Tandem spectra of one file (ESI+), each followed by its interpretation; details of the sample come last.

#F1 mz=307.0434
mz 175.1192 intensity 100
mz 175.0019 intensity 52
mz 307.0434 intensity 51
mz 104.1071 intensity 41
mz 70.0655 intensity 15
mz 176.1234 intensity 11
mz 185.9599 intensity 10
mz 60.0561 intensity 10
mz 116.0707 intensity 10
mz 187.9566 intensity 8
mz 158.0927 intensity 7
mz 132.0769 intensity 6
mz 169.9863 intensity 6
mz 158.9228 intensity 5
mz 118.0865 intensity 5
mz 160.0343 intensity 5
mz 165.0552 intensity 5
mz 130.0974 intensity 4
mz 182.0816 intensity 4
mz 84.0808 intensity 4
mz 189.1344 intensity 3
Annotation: Losses from the precursor: C5H8O4 to 175.0019. Small ions: 158.0927 C6H12N3O2+, 116.0707 C5H10NO2+, 104.1071 C5H14NO+, 70.0655 C4H8N+. Possible markers: 104.1071 (choline). Observed at 17 s.

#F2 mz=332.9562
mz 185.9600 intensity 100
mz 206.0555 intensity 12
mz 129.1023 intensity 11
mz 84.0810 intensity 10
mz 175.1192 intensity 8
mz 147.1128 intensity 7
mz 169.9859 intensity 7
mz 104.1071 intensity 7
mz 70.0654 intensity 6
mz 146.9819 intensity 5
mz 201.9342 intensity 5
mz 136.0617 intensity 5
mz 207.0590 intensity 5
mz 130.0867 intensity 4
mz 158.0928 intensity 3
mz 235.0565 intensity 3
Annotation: Small ions: 129.1023 C6H13N2O+, 104.1071 C5H14NO+, 84.0810 C5H10N+, 70.0654 C4H8N+. Observed at 18 s.

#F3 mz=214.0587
mz 90.0551 intensity 100 C3H8NO2+
mz 70.0655 intensity 30 C4H8N+
mz 110.0714 intensity 21 C5H8N3+
mz 126.0221 intensity 16
mz 95.0605 intensity 10 C5H7N2+
mz 156.0771 intensity 9 C6H10N3O2+ (loss of H3KO)
mz 170.0748 intensity 9
mz 175.1187 intensity 7
mz 214.0620 intensity 7
mz 72.0811 intensity 5 C4H10N+
mz 84.0811 intensity 5 C5H10N+
mz 195.0889 intensity 5
mz 127.0868 intensity 4 C6H11N2O+ (loss of H2KNO2)
mz 83.0607 intensity 4
mz 116.0709 intensity 3
mz 60.0562 intensity 3
Annotation: Tentative composition C6H13KN3O3+. A better scan would help confirm this. Observed at 18 s.
Candidates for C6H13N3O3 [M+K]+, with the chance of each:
  Citrulline, NC(=O)NCCCC(N)C(=O)O (18%)
  none of these (82%)

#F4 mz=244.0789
mz 118.0863 intensity 100 C5H12NO2+
mz 72.0811 intensity 84 C4H10N+
mz 70.0655 intensity 30 C4H8N+
mz 112.0506 intensity 27
mz 104.1070 intensity 17 C5H14NO+
mz 84.0809 intensity 9 C5H10N+
mz 119.0899 intensity 8
mz 244.0791 intensity 8 C8H15NNaO6+ (precursor)
mz 120.0656 intensity 6 C4H10NO3+
mz 129.1023 intensity 6
mz 73.0844 intensity 5
mz 127.0867 intensity 4
mz 128.0707 intensity 4 C6H10NO2+
mz 86.0966 intensity 4
mz 74.0604 intensity 3
Annotation: Ion C8H15NNaO6+, likely [M+Na]+ of C8H15NO6; structure open. A better scan would help confirm this. Observed at 19 s.
Candidates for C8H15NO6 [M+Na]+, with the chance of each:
  N-acetylglucosamine, CC(=O)NC1C(O)OC(CO)C(O)C1O (43%)
  N-Acetyl-D-Mannosamine, CC(=O)NC(C=O)C(O)C(O)C(O)CO (7%)
  CN(C=O)C1C(O)OC(CO)C(O)C1O (6%)
  none of these (44%)

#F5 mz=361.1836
mz 136.0620 intensity 100 C5H6N5+
mz 361.1833 intensity 94 C13H25N6O6+ (precursor)
mz 158.0927 intensity 36 C6H12N3O2+
mz 70.0655 intensity 27 C4H8N+
mz 175.1192 intensity 24 C6H15N4O2+
mz 215.1144 intensity 18 C8H15N4O3+
mz 116.0707 intensity 16 C5H10NO2+
mz 112.0870 intensity 15 C5H10N3+
mz 100.0506 intensity 14 C3H6N3O+
mz 97.0285 intensity 10 C5H5O2+
mz 115.0867 intensity 10 C5H11N2O+
mz 172.1084 intensity 8 C7H14N3O2+
mz 112.0395 intensity 8 C5H6NO2+
mz 169.0610 intensity 6 C7H9N2O3+
mz 343.1724 intensity 6 C13H23N6O5+ (loss of H2O)
mz 173.0924 intensity 6 C7H13N2O3+
mz 60.0449 intensity 6 C2H6NO+
mz 198.0876 intensity 5 C8H12N3O3+
mz 60.0561 intensity 5
mz 129.1025 intensity 5 C6H13N2O+
mz 72.0811 intensity 5 C4H10N+
mz 102.0550 intensity 4
Annotation: Tentative composition C13H25N6O6+. Observed at 19 s.

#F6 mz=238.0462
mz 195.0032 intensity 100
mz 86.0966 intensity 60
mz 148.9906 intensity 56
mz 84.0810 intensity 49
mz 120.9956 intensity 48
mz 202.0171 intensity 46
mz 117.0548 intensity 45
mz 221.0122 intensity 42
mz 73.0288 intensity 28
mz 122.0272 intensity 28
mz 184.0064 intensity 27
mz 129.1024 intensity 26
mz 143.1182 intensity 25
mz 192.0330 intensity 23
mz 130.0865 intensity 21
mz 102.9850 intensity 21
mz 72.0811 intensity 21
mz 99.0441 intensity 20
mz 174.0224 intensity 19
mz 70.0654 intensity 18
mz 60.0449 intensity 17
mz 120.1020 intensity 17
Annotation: Tentative composition C5H14NNaO6P+. A better scan would help confirm this. Much of the strong signal is not assigned to this ion. Observed at 20 s.

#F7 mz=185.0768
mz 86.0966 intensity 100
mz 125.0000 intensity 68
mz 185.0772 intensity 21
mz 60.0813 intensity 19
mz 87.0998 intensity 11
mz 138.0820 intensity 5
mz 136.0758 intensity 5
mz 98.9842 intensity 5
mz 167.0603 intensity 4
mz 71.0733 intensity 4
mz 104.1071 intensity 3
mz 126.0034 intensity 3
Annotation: The ion is C5H15NO4P+. The selected precursor is its M+1 isotope peak. Observed at 20 s.

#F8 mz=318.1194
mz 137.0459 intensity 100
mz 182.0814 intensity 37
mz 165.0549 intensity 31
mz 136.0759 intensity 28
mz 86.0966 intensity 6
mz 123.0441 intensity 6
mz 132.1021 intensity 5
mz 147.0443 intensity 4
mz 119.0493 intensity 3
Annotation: Candidate ion formulas, none certain: C14H24NO3S2+, score 0.80; C14H16N5O4+, score 0.20. If right, neutral C14H23NO3S2, [M+H]+. Under C14H24NO3S2+: fragment formulas: 182.0814 C9H12NO3+, 165.0549 C9H9O3+, 147.0443 C9H7O2+, 137.0459 C5H13S2+, 136.0759 C8H10NO+, 132.1021 C6H14NO2+, 123.0441 C7H7O2+, 86.0966 C5H12N+. Observed at 20 s.
